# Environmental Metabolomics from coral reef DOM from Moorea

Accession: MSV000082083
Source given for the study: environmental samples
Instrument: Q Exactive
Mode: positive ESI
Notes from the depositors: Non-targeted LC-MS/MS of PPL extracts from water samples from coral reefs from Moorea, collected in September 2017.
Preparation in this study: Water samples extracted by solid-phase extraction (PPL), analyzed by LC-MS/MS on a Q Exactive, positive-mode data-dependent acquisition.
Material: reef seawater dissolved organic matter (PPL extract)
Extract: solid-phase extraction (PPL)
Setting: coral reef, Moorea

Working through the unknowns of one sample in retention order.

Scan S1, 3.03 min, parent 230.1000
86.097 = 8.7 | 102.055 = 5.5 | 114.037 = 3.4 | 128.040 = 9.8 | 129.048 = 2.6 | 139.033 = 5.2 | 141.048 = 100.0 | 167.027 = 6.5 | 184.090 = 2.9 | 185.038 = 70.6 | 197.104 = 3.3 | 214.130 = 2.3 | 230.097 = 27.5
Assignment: Low-mass fragments fit 102.055 C4H8NO2+, 86.097 C5H12N+.

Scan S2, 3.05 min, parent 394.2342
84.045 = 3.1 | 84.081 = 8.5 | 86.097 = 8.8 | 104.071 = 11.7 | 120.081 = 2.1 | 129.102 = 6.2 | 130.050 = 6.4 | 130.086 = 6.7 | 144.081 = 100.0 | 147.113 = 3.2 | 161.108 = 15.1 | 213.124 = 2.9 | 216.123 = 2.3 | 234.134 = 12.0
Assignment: Candidate ion formulas, none certain: C20H32N3O5+, score 0.69. If right, neutral C20H31N3O5, [M+H]+. Assuming C20H32N3O5+: peaks explained: 234.134 C10H20NO5+, 161.108 C10H13N2+, 144.081 C10H10N+, 130.086 C6H12NO2+, 130.050 C5H8NO3+, 129.102 C6H13N2O+, 104.071 C4H10NO2+, 86.097 C5H12N+, 84.081 C5H10N+.

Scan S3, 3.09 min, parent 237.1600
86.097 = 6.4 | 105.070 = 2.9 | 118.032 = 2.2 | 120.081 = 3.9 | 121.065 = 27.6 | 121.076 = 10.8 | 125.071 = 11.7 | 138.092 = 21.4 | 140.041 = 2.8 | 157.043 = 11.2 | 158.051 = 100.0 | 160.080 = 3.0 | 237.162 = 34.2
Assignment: Tentative composition C13H21N2O2+. Much of the strong signal is not assigned to this ion.

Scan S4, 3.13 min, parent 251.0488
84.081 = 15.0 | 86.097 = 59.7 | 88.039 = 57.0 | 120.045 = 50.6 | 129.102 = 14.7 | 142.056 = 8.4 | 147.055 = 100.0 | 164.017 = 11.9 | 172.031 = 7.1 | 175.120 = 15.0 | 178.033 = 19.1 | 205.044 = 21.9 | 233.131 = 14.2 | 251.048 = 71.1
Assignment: C11H11N2O3S+; most likely C11H10N2O3S as [M+H]+. No structure assigned. Confidence 0.73.
Ranked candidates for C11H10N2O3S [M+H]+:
CSCc1nc2ccccc2c(C(=O)O)[n+]1[O-] (in silico) (0.05)
CC(Sc1cnc2c(O)cccc2n1)C(=O)O (in silico) (0.03)
CC(Sc1cnc2ccc(O)cc2n1)C(=O)O (in silico) (0.03)
something else (0.89)
Peak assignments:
88.039: C3H6NO2+
120.045: C7H6NO+
147.055: C8H7N2O+
164.017: C8H6NOS+ (loss of C3H5NO2)
178.033: C9H8NOS+ (loss of C2H3NO2)
205.044: C10H9N2OS+ (loss of CH2O2)
251.048: C11H11N2O3S+ (precursor)

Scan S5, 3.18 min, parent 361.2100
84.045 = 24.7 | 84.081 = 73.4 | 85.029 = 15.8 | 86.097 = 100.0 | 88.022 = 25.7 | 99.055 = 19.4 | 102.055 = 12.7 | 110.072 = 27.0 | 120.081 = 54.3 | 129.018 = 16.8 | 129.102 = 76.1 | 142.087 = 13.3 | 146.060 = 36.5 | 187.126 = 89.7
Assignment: Low-mass fragments fit 142.087 C7H12NO2+, 129.102 C6H13N2O+, 120.081 C8H10N+, 102.055 C4H8NO2+, 99.055 C4H7N2O+, 86.097 C5H12N+, 85.029 C4H5O2+, 84.081 C5H10N+, 84.045 C4H6NO+. Often a marker: 120.081 (phenylalanine immonium), 86.097 (leucine or isoleucine immonium), 84.081 (lysine or pipecolate immonium); isomers are possible.

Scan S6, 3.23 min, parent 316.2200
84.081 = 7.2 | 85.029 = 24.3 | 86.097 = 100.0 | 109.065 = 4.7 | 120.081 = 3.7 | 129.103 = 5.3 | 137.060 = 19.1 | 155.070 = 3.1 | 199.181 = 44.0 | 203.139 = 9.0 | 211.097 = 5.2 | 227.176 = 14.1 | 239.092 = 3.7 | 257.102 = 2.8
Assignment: Low-mass fragments fit 86.097 C5H12N+, 85.029 C4H5O2+, 84.081 C5H10N+. Often a marker: 86.097 (leucine or isoleucine immonium); isomers are possible.

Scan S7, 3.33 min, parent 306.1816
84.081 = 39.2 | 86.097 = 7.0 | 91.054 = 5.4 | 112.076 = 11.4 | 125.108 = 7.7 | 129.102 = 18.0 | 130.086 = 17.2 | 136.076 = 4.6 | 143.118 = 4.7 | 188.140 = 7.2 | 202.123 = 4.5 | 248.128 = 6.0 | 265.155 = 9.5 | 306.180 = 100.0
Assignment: Tentative composition C16H24N3O3+. Confidence 0.61.
Peak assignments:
84.081: C5H10N+
86.097: C5H12N+
91.054: C7H7+
112.076: C6H10NO+
125.108: C7H13N2+
129.102: C6H13N2O+
130.086: C6H12NO2+
136.076: C8H10NO+
143.118: C7H15N2O+
188.140: C8H18N3O2+
202.123: C13H16NO+
248.128: C14H18NO3+ (loss of C2H6N2)
265.155: C14H21N2O3+ (loss of C2H3N)
306.180: C16H24N3O3+ (precursor)

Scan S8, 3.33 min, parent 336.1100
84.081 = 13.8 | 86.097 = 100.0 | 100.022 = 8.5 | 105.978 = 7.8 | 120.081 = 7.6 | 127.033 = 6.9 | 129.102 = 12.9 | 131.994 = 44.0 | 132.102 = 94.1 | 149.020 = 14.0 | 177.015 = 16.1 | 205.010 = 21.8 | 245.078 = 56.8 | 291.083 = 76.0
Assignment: Low-mass fragments fit 132.102 C6H14NO2+, 129.102 C6H13N2O+, 120.081 C8H10N+, 86.097 C5H12N+, 84.081 C5H10N+. Often a marker: 86.097 (leucine or isoleucine immonium); isomers are possible.
